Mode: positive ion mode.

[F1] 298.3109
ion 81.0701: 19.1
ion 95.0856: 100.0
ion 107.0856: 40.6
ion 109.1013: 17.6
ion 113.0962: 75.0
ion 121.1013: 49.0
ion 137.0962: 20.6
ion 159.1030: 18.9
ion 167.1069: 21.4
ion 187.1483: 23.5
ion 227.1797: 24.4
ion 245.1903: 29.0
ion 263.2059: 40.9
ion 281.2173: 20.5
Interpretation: By mass alone: 113.0962 C7H13O+, 95.0856 C7H11+, 81.0701 C6H9+. Formula candidates: C19H40NO+ (59% of fragment height). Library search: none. Elutes at 553 s.

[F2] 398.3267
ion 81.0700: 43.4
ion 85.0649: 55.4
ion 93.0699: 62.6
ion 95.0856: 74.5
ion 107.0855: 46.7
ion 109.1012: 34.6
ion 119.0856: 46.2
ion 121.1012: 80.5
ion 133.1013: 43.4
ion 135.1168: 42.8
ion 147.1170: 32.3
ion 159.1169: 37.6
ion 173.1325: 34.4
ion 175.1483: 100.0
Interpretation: Ion formula probably C23H44NO4+. Elutes at 619 s.
Peak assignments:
  81.0700 C6H9+
  85.0649 C5H9O+
  93.0699 C7H9+
  95.0856 C7H11+
  107.0855 C8H11+
  109.1012 C8H13+
  119.0856 C9H11+
  135.1168 C10H15+
  147.1170 C11H15+
  159.1169 C12H15+
  173.1325 C13H17+
  175.1483 C13H19+

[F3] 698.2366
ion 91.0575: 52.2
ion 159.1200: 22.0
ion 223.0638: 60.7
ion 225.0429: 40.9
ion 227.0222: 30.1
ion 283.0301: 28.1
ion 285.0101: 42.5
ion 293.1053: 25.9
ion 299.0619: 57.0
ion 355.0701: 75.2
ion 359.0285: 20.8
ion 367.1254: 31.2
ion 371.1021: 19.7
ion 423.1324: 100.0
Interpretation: No formula scored well. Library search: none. Elutes at 695 s.

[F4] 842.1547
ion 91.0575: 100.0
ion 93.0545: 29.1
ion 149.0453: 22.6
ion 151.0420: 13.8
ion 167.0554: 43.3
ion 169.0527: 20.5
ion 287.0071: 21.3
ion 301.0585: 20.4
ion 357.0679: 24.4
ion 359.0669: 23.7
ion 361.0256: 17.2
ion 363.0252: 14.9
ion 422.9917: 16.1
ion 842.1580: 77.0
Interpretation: By mass alone: 93.0545 C3H9O3+. No formula scored well. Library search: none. Elutes at 779 s.

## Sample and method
Source given for the study: environmental samples
Acquired on: Q Exactive
Study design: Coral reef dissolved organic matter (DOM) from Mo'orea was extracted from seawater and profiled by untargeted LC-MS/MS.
Setting: coral reef, Mo'orea
Material: seawater DOM (PPL extract)
Method: Q Exactive LC-MS/MS, PPL extract
Data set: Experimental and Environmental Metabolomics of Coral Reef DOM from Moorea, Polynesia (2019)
